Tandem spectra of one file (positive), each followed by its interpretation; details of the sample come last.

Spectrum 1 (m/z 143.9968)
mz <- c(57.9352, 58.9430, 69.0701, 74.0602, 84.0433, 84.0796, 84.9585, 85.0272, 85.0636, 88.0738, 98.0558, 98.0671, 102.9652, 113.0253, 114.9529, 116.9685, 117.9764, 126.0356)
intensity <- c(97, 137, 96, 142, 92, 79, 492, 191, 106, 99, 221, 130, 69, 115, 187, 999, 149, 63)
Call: Likely inorganic or metal-containing ion. This scan alone may not settle the call. Retention time: 231 s.

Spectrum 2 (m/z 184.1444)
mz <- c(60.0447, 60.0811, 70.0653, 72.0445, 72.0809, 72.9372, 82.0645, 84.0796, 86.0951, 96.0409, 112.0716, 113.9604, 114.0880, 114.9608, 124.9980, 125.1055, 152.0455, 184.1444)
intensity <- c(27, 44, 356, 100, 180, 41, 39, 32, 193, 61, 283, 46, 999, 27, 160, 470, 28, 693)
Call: Small ions: 72.0809 C4H10N+, 72.0445 C3H6NO+. Retention time: 239 s.

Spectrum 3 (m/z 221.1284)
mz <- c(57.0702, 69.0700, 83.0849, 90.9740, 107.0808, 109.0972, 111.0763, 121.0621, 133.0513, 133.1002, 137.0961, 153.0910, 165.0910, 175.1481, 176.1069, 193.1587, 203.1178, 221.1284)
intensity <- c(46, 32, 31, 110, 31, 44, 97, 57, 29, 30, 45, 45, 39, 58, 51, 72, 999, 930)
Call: Likely formula C12H16N2O2 ([M+H]+, ion C12H17N2O2+). Retention time: 244 s.
Assigned peaks: 221.1284 C12H17N2O2+ (precursor) | 203.1178 C12H15N2O+ | 176.1069 C11H14NO+ | 153.0910 C9H13O2+ | 137.0961 C9H13O+ | 57.0702 C4H9+

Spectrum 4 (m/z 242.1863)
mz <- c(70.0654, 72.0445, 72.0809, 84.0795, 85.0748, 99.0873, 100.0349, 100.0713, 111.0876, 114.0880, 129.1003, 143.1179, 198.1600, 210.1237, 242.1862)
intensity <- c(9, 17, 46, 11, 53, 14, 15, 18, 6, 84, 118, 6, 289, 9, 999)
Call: Ion formula probably C12H24N3O2+. This ion alone may not settle the call. Retention time: 256 s.
Assigned peaks: 242.1862 C12H24N3O2+ (precursor) | 198.1600 C10H20N3O+ | 85.0748 C4H9N2+ | 72.0809 C4H10N+ | 72.0445 C3H6NO+

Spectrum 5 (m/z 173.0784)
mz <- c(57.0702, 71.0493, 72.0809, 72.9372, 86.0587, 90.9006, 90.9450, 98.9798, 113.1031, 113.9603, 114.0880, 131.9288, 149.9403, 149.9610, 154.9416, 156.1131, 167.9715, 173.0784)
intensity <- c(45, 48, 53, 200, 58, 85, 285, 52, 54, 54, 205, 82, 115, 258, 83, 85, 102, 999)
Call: Ion formula probably C6H14NaO4+. The call may need more than this one scan. Retention time: 271 s.

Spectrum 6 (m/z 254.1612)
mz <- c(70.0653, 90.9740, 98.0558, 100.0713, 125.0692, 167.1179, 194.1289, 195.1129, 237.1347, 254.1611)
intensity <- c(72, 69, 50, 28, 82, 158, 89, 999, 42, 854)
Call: Ion formula probably C11H20N5O2+. The call may need more than this one scan. Retention time: 273 s.
Assigned peaks: 254.1611 C11H20N5O2+ (precursor) | 195.1129 C10H15N2O2+ | 167.1179 C9H15N2O+ | 70.0653 C4H8N+
Candidates for C11H19N5O2 [M+H]+, with the chance of each: Verpacamide A, NC(N)=NCCCC1NC(=O)C2CCCN2C1=O 40% | other 60%

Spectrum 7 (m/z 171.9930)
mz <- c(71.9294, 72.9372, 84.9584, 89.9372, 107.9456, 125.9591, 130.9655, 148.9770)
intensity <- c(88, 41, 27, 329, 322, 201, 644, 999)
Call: Likely inorganic or metal-containing ion. Retention time: 274 s.

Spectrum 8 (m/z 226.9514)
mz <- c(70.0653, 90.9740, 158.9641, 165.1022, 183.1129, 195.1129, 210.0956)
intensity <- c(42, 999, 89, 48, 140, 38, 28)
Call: Probably not a sample metabolite as such: salt cluster ion, C3HO4F3Na3+. Retention time: 275 s.

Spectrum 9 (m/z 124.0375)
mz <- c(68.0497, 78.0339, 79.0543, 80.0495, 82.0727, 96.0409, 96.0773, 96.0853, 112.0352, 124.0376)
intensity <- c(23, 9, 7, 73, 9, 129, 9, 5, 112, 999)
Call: Small ions: 80.0495 C5H6N+, 78.0339 C5H4N+. Retention time: 275 s.

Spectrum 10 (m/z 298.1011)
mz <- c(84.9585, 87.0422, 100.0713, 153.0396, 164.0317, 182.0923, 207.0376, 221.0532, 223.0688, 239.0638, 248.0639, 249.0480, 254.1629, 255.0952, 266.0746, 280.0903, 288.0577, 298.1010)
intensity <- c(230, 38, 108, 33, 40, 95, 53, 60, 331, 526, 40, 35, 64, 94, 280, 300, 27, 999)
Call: Likely formula C10H17N3O6 ([M+Na]+, ion C10H17N3NaO6+). Retention time: 317 s.

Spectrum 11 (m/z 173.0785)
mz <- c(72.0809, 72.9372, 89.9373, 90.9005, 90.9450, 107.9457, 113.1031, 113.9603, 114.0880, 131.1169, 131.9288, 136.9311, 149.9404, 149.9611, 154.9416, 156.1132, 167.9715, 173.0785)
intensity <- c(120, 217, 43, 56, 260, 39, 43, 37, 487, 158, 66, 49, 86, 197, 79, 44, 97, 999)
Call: Ion formula probably C6H14NaO4+. The call may need more than this one scan. Retention time: 318 s.

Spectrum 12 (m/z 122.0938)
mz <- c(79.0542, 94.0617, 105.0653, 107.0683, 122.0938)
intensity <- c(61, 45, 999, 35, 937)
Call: Small ions: 105.0653 C3H9N2O2+. Retention time: 323 s.

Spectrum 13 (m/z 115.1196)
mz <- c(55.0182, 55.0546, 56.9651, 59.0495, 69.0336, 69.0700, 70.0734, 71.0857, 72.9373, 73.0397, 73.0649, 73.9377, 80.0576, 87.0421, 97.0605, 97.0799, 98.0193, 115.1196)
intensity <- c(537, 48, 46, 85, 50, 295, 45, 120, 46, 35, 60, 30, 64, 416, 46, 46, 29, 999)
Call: Unassigned. Retention time: 328 s.

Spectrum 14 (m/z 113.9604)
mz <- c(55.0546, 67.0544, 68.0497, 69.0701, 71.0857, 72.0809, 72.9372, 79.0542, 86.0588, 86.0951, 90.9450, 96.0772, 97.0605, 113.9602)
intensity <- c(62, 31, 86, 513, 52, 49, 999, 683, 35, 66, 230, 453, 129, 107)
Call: No confident match or formula. Retention time: 338 s.

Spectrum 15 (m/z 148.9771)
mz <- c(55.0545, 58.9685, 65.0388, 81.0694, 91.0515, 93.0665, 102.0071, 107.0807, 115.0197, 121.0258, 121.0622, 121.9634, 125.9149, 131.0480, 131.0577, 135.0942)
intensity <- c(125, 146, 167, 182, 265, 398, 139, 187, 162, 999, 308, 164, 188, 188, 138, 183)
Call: No confident match or formula. Retention time: 340 s.

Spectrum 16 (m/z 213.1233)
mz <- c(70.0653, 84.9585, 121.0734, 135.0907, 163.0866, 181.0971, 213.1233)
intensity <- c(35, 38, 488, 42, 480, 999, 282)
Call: Likely formula C10H16N2O3 ([M+H]+, ion C10H17N2O3+). Retention time: 345 s.
Assigned peaks: 213.1233 C10H17N2O3+ (precursor) | 181.0971 C9H13N2O2+ | 163.0866 C9H11N2O+ | 135.0907 C8H11N2+

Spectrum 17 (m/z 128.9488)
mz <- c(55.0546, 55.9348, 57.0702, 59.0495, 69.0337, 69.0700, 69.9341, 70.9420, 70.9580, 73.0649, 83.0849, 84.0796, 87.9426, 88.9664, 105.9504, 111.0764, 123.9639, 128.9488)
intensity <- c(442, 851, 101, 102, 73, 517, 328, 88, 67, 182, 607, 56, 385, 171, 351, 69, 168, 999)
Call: Unknown. Retention time: 349 s.

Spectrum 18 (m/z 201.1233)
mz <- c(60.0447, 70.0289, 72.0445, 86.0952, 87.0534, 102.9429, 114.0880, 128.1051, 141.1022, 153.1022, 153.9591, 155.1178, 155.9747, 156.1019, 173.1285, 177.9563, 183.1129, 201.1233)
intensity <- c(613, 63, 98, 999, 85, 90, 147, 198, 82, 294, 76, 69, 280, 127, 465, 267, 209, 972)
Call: Ion formula C9H17N2O3+; adduct and structure open. This scan alone may not settle the call. Retention time: 357 s.
Assigned peaks: 201.1233 C9H17N2O3+ (precursor) | 183.1129 C9H15N2O2+ | 173.1285 C8H17N2O2+ | 156.1019 C8H14NO2+ | 155.1178 C8H15N2O+ | 153.1022 C8H13N2O+ | 141.1022 C7H13N2O+ | 86.0952 C5H12N+ | 72.0445 C3H6NO+ | 70.0289 C3H4NO+ | 60.0447 C2H6NO+
Candidates for C9H16N2O3 [M+H]+, with the chance of each: Cyclo-(Ile-Ser), CCC(C)C1NC(=O)C(CO)NC1=O 15% | CC(C)CC1N=C(O)C(CO)N=C1O 12% | other 73%

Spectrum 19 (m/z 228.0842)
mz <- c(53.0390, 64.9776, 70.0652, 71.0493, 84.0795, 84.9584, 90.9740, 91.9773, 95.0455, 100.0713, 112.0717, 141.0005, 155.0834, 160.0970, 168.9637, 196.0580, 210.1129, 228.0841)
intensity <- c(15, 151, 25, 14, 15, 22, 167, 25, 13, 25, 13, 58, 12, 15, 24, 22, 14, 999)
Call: Losses from the precursor: CH4O to 196.0580. Small ions: 70.0652 C4H8N+. Retention time: 371 s.

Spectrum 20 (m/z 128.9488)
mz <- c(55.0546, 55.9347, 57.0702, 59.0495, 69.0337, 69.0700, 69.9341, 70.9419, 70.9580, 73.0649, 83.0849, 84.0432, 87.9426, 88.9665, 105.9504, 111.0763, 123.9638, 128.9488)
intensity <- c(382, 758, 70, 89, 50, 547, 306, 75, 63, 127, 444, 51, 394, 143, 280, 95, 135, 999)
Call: Not annotated. Retention time: 378 s.

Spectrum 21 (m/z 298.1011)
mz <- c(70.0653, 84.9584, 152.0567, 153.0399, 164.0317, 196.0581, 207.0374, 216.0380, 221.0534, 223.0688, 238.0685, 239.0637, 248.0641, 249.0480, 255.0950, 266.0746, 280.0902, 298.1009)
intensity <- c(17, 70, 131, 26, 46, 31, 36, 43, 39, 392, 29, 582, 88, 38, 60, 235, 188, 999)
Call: Likely formula C10H17N3O6 ([M+Na]+, ion C10H17N3NaO6+). Retention time: 388 s.

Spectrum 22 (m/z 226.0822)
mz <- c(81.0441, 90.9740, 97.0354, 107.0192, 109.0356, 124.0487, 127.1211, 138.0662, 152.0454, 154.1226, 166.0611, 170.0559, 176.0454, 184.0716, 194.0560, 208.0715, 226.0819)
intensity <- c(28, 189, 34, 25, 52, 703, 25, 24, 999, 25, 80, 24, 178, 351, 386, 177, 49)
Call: Losses from the precursor: H2O to 208.0715, CH4O to 194.0560, C2H2O to 184.0716. Retention time: 392 s.

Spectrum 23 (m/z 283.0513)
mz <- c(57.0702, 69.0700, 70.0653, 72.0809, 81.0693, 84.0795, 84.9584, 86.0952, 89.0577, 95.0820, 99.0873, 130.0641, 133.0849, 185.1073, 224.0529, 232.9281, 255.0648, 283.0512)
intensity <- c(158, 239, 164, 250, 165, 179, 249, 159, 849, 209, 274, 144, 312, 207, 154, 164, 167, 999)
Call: Small ions: 130.0641 C9H8N+, 81.0693 C6H9+, 72.0809 C4H10N+. Commonly read as 130.0641 (indole methylene), though other structures fit. Retention time: 397 s.

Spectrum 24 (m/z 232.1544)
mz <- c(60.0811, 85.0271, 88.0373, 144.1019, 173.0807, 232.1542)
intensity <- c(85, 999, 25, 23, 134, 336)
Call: Ion formula probably C11H22NO4+. This ion alone may not settle the call. Retention time: 403 s.
Assigned peaks: 232.1542 C11H22NO4+ (precursor) | 173.0807 C8H13O4+ | 85.0271 C4H5O2+ | 60.0811 C3H10N+

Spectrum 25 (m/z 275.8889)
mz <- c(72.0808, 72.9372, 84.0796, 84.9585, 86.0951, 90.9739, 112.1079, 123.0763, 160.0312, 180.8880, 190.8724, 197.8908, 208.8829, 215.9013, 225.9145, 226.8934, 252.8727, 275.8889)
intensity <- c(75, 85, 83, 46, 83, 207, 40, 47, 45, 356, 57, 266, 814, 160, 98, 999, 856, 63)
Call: Likely inorganic or metal-containing ion. Retention time: 408 s.

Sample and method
Sample origin: Caenorhabditis elegans
Acquired on: Q Exactive HF
Preparation in this study: Methanol extraction of lyophilized worm pellets or spent medium; Vanquish UHPLC, Hypersil GOLD C18, water-acetonitrile with 0.1% formic acid; Q Exactive HF, positive mode, MS2 acquisition.
Sample: method: positive ion mode; material: worm body (endo-metabolome); genotype: cest-33 mutant
Title: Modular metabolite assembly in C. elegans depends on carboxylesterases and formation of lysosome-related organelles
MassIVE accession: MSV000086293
